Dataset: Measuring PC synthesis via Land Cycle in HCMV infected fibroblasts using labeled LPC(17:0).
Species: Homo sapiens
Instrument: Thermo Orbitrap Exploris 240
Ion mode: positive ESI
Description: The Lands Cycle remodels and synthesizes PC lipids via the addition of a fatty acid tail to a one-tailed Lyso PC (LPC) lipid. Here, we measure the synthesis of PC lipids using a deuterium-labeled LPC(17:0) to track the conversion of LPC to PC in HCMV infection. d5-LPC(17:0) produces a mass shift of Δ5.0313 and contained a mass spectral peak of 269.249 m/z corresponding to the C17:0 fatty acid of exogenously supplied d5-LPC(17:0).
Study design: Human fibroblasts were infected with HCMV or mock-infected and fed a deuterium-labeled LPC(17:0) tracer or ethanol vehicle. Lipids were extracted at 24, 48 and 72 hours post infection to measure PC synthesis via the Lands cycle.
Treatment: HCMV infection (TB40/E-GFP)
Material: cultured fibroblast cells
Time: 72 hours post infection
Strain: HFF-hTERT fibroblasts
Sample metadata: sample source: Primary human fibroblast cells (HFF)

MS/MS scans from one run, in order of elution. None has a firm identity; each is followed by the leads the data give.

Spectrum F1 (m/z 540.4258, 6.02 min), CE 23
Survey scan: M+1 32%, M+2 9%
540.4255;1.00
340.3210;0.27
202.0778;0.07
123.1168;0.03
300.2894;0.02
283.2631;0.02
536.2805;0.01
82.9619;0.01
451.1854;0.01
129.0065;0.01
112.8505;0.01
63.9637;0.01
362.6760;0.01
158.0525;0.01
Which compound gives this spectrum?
Best ion formula, uncertain: C31H58NO6+.
Peak assignments: 540.4255 C31H58NO6+ (precursor); 340.3210 C21H42NO2+; 300.2894 C18H38NO2+; 283.2631 C18H35O2+; 123.1168 C9H15+

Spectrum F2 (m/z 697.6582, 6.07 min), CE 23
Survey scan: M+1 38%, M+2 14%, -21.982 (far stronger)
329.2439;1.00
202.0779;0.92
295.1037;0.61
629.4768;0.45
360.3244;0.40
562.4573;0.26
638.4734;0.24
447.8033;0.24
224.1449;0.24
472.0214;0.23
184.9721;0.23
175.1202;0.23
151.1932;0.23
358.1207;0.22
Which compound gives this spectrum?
Ion formula C44H86N2NaO2+; adduct and structure open. Another ion of the same compound would help confirm this.

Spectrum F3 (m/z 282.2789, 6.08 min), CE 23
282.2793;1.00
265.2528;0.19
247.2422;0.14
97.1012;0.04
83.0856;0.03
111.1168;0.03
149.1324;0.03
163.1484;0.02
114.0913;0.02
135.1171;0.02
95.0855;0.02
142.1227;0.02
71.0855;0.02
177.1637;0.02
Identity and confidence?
A weak lead: FA 18:1 amide, C18H35NO, [M+H]+.
Peak assignments: 282.2793 C18H36NO+ (precursor); 265.2528 C18H33O+; 247.2422 C18H31+; 149.1324 C11H17+; 142.1227 C8H16NO+; 135.1171 C10H15+; 114.0913 C6H12NO+; 111.1168 C8H15+; 97.1012 C7H13+; 95.0855 C7H11+; 83.0856 C6H11+; 71.0855 C5H11+

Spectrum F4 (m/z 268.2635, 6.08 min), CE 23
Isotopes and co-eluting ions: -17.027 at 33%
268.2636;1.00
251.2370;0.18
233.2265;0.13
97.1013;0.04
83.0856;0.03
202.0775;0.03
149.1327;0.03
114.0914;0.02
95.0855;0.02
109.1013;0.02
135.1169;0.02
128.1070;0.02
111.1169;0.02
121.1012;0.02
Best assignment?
A weak lead: FA 17:1 amide, C17H33NO, [M+H]+.
Peak assignments: 268.2636 C17H34NO+ (precursor); 251.2370 C17H31O+; 233.2265 C17H29+; 135.1169 C10H15+; 128.1070 C7H14NO+; 121.1012 C9H13+; 114.0914 C6H12NO+; 111.1169 C8H15+; 109.1013 C8H13+; 97.1013 C7H13+; 95.0855 C7H11+; 83.0856 C6H11+

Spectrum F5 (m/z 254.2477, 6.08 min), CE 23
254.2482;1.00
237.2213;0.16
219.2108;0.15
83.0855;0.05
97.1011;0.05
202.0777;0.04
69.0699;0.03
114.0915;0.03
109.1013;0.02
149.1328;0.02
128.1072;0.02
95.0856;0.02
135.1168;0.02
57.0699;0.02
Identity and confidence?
Ion C16H32NO+, likely [M+H]+ of C16H31NO; structure open. The spectrum may be mixed.
Peak assignments: 254.2482 C16H32NO+ (precursor); 237.2213 C16H29O+; 219.2108 C16H27+; 135.1168 C10H15+; 128.1072 C7H14NO+; 114.0915 C6H12NO+; 109.1013 C8H13+; 97.1011 C7H13+; 95.0856 C7H11+; 83.0855 C6H11+; 69.0699 C5H9+; 57.0699 C4H9+

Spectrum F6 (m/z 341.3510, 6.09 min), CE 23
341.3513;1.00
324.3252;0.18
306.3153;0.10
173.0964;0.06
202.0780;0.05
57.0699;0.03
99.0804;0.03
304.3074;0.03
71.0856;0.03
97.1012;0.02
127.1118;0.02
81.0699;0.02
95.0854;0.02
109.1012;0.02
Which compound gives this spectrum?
Losses from the precursor: NH3 to 324.3252.

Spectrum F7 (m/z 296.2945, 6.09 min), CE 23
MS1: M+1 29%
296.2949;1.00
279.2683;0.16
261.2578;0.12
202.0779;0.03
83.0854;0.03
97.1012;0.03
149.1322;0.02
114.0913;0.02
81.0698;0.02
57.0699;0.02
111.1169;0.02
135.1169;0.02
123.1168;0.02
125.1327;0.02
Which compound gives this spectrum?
A weak lead: FA 19:1 amide, C19H37NO, [M+H]+.
Peak assignments: 296.2949 C19H38NO+ (precursor); 279.2683 C19H35O+; 261.2578 C19H33+; 149.1322 C11H17+; 135.1169 C10H15+; 125.1327 C9H17+; 123.1168 C9H15+; 114.0913 C6H12NO+; 111.1169 C8H15+; 97.1012 C7H13+; 83.0854 C6H11+; 81.0698 C6H9+; 57.0699 C4H9+

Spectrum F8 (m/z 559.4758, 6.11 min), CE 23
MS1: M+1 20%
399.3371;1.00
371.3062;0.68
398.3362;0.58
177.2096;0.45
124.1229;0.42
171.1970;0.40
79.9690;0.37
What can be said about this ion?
Ion formula C32H64NO6+; adduct and structure open. The selected precursor is its M+1 isotope peak.

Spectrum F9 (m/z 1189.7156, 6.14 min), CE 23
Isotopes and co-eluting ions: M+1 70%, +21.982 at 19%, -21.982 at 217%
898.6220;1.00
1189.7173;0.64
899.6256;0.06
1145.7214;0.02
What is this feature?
Ion C58H106N2NaO21+, likely [M+Na]+ of C58H106N2O21; structure open. Class: Sphingolipids.
Peak assignments: 1189.7173 C58H106N2NaO21+ (precursor); 898.6220 C47H89NNaO13+
Possible structures for C58H106N2O21 [M+Na]+ (probability): GM3 d18:1/17:0, CCCCCCCCCCCCCC=CC(O)C(COC1OC(CO)C(OC2OC(CO)C(O)C(OC3(C(=O)O)CC(O)C(NC(C)=O)C(C(O)C(O)CO)O3)C2O)C(O)C1O)NC(=O)CCCCCCCCCCCCCCCC 0.15; GM3 d20:1/15:0, CCCCCCCCCCCCCCCC=CC(O)C(COC1OC(CO)C(OC2OC(CO)C(O)C(OC3(C(=O)O)CC(O)C(NC(C)=O)C(C(O)C(O)CO)O3)C2O)C(O)C1O)NC(=O)CCCCCCCCCCCCCC 0.04; CCCCCCCCCCCCC=CC(O)C(COC1OC(CO)C(OC2OC(CO)C(O)C(OC3(C(=O)O)CC(O)C(NC(C)=O)C(C(O)C(O)CO)O3)C2O)C(O)C1O)NC(=O)CCCCCCCCCCCCCCCCC 0.04; CCCCCCCCCCCCCCCCCC=CC(O)C(COC1OC(CO)C(OC2OC(CO)C(O)C(OC3(C(=O)O)CC(O)C(NC(C)=O)C(C(O)C(O)CO)O3)C2O)C(O)C1O)NC(=O)CCCCCCCCCCCC 0.04; CCCCCCCCCCCCCCCCC=CC(O)C(COC1OC(CO)C(OC2OC(CO)C(O)C(OC3(C(=O)O)CC(O)C(NC(C)=O)C(C(O)C(O)CO)O3)C2O)C(O)C1O)NC(=O)CCCCCCCCCCCCC 0.04; other 0.69

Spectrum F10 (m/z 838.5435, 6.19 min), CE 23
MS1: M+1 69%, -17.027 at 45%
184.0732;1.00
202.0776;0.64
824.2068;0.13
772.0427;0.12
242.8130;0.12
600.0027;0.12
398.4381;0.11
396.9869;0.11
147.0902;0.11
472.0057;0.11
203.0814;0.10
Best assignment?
Best ion formula, uncertain: C42H81NO13P+. Another ion of the same compound would help confirm this.
Peak assignments: 184.0732 C5H15NO4P+

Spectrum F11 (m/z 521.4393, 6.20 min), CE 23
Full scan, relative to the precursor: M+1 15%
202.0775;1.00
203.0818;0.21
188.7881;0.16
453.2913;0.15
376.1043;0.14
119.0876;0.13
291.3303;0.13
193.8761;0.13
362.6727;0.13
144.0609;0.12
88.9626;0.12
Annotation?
Ion formula C32H58NO4+; adduct and structure open. The selected precursor is its M+1 isotope peak.

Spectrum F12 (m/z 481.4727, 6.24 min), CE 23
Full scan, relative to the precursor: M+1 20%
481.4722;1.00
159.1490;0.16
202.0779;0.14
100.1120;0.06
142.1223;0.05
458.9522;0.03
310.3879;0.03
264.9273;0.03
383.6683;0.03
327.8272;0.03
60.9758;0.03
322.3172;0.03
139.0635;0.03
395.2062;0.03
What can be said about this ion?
Not annotated.

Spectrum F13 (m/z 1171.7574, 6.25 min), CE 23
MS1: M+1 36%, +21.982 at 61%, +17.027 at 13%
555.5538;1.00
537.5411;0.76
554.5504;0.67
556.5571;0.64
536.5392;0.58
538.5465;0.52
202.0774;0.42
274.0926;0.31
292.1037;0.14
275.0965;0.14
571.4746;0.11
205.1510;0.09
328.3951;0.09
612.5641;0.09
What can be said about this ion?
Best ion formula, uncertain: C58H109N2O21+. The selected precursor is its M+2 isotope peak.

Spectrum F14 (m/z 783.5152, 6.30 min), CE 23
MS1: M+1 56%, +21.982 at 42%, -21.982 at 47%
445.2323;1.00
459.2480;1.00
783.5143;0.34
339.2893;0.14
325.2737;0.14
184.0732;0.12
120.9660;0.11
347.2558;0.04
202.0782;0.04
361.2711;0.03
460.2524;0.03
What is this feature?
Best ion formula, uncertain: C41H77NaO10P+.
Peak assignments: 783.5143 C41H77NaO10P+ (precursor); 459.2480 C21H41NaO7P+; 445.2323 C20H39NaO7P+; 347.2558 C20H36NaO3+; 339.2893 C21H39O3+; 325.2737 C20H37O3+; 184.0732 C9H12O4+•

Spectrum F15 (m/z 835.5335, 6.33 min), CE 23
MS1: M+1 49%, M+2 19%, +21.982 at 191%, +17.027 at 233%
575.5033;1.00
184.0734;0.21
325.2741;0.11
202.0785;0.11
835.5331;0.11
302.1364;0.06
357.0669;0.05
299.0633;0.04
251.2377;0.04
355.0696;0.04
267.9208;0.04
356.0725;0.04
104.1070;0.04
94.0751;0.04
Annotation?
Ion C43H80O13P+, likely [M+H]+ of C43H79O13P; structure open.
Peak assignments: 835.5331 C43H80O13P+ (precursor); 575.5033 C37H67O4+; 325.2741 C20H37O3+; 251.2377 C17H31O+; 202.0785 C16H10+•; 184.0734 C9H12O4+•

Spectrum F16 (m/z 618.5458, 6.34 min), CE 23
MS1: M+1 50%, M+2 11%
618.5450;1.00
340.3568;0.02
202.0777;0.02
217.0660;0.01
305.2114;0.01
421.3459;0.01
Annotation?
Best ion formula, uncertain: C39H72NO4+. Another ion of the same compound would help confirm this.

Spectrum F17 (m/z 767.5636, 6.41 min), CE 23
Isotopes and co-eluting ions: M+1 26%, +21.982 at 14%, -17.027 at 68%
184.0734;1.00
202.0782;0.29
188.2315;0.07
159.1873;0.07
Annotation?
Best ion formula, uncertain: C40H81NO10P+. The selected precursor is its M+1 isotope peak.

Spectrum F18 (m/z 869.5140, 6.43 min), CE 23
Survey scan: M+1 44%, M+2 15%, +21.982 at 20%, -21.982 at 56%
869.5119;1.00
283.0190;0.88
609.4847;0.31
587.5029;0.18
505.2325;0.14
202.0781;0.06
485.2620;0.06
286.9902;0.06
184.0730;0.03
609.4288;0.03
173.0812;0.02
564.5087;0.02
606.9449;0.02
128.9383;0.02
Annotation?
Best ion formula, uncertain: C44H79NaO13P+.
Peak assignments: 869.5119 C44H79NaO13P+ (precursor); 587.5029 C38H67O4+; 505.2325 C25H39NaO7P+; 283.0190 C6H13NaO9P+

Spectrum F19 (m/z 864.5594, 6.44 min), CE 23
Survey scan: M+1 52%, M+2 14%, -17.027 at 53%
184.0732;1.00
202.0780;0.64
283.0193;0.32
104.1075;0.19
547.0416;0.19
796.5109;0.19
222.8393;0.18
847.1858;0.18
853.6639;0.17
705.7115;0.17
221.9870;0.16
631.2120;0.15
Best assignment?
Best ion formula, uncertain: C44H83NO13P+. Another ion of the same compound would help confirm this.
Peak assignments: 796.5109 C43H75NO10P+; 184.0732 C5H15NO4P+; 104.1075 C5H14NO+

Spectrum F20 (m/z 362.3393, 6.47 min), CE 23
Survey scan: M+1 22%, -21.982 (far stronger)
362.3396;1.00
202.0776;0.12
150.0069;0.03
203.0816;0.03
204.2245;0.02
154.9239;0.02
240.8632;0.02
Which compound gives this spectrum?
Ion formula C22H45NNaO+; adduct and structure open. Another ion of the same compound would help confirm this.

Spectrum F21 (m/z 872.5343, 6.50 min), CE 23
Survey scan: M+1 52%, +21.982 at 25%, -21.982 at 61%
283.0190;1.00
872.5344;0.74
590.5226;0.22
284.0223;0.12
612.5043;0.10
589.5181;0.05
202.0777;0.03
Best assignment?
Probably PI 35:2, C44H81O13P, as [M+Na]+. The selected precursor is its M+1 isotope peak.

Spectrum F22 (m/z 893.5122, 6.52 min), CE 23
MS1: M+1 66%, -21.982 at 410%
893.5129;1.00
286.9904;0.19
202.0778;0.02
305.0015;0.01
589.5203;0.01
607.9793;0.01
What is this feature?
Best ion formula, uncertain: C46H79NaO13P+. This scan alone may not settle the call.

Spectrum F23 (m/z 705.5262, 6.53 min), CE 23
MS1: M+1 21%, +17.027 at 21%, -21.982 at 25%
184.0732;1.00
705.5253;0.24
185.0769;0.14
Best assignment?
Probably PC 30:1, C38H74NO8P, as [M+H]+. The selected precursor is its M+1 isotope peak.

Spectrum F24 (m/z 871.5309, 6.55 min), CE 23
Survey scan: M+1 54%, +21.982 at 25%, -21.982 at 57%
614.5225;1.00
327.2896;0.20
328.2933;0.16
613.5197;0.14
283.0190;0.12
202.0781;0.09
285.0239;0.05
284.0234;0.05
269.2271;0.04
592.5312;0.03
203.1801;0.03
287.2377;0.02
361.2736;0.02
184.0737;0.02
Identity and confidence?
Ion C44H81NaO13P+, likely [M+Na]+ of C44H81O13P; structure open. This scan alone may not settle the call.
Peak assignments: 613.5197 C40H69O4+; 327.2896 C20H39O3+; 285.0239 C11H9O9+; 283.0190 C6H13NaO9P+

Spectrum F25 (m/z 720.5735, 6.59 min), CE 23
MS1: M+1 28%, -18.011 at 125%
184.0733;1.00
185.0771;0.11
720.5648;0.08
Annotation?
Probably SM 34:1;O3, C39H79N2O7P, as [M+H]+. The selected precursor is its M+1 isotope peak.

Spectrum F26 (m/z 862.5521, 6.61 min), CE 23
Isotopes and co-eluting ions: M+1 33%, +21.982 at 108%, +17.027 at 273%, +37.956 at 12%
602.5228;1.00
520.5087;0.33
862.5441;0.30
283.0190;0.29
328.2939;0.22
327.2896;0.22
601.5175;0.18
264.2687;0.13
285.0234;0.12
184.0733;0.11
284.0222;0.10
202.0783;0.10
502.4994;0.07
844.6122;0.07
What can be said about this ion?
Best ion formula, uncertain: C45H82O13P+. The selected precursor is its M+1 isotope peak.

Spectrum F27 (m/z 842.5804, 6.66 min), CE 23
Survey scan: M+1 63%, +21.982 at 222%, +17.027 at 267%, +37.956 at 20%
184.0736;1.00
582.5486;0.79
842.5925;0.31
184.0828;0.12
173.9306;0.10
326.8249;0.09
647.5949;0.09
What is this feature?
A weak lead: PS 40:4, C46H82NO10P, [M+H]+. The selected precursor is its M+2 isotope peak.

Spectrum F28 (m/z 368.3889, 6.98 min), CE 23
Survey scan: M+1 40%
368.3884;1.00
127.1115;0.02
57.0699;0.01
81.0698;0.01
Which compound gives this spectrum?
Best ion formula, uncertain: C24H50NO+.
Peak assignments: 368.3884 C24H50NO+ (precursor); 127.1115 C8H15O+; 81.0698 C6H9+; 57.0699 C4H9+

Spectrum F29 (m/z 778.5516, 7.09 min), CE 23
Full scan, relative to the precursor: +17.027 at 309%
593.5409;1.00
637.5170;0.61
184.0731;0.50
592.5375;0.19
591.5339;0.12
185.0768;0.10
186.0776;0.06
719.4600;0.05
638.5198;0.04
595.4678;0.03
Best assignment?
Probably PS 35:1, C41H78NO10P, as [M+H]+. The selected precursor is its M+2 isotope peak.
